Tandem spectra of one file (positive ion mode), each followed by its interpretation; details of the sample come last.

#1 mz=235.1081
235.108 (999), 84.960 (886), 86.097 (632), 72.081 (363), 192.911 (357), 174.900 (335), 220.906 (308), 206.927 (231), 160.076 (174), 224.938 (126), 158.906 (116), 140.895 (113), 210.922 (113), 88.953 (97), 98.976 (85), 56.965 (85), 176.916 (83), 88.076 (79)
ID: Ion formula probably C12H15N2O3+. The call may need more than this one scan. The spectrum may be mixed. Observed at 11.9 min. Energy setting: 40.

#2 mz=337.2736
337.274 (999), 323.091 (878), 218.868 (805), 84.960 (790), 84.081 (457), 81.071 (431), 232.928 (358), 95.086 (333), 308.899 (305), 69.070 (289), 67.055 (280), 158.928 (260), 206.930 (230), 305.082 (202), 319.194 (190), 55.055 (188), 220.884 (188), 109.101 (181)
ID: Small ions: 109.101 C8H13+, 95.086 C7H11+, 84.081 C5H10N+, 81.071 C6H9+, 69.070 C5H9+, 67.055 C5H7+, 55.055 C4H7+. The spectrum may be mixed. Observed at 11.9 min. Energy setting: 40.

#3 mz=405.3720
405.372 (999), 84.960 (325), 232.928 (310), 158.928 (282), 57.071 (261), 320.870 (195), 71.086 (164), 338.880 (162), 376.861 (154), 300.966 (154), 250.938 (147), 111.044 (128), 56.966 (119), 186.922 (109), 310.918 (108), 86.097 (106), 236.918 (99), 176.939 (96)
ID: Small ions: 86.097 C5H12N+, 71.086 C5H11+, 57.071 C4H9+. Observed at 11.9 min. Energy setting: 40.

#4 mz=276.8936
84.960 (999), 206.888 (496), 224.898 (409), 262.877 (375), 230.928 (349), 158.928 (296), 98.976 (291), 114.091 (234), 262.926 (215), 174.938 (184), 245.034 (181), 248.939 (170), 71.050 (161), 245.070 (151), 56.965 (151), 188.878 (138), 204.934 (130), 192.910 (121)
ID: Small ions: 71.050 C4H7O+. The spectrum may be mixed. Observed at 12.0 min. Energy setting: 40.

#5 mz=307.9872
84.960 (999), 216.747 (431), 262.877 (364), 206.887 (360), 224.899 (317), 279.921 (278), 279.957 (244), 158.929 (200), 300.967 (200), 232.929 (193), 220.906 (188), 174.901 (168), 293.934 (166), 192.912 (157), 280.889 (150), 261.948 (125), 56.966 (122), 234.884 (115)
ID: Reads as inorganic or metal-containing ion. Observed at 12.0 min. Energy setting: 40.

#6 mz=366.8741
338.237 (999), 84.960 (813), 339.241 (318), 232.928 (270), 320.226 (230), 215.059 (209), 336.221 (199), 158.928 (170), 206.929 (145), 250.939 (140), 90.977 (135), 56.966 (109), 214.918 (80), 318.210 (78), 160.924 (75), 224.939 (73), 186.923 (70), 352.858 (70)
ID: Reads as inorganic or metal-containing ion. The spectrum may be mixed. Observed at 12.0 min. Energy setting: 40.

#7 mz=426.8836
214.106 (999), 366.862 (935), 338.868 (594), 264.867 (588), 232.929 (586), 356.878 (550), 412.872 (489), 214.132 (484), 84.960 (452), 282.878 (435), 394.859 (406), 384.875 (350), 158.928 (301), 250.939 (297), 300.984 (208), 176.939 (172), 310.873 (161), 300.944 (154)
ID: Reads as inorganic or metal-containing ion. Observed at 12.0 min. Energy setting: 40.

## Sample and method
Source: Triticum aestivum
MS platform: Thermo Q Exactive HF-X Orbitrap
Run details: method: positive polarity, C18; strain: Zhengmai 7698; material: grain; extract: 80% methanol; chromatography: Reversed phase; Thermo Hypersil GOLD C18 (100 x 2.1mm, 1.9um); cultivar: ZM7698
Dataset: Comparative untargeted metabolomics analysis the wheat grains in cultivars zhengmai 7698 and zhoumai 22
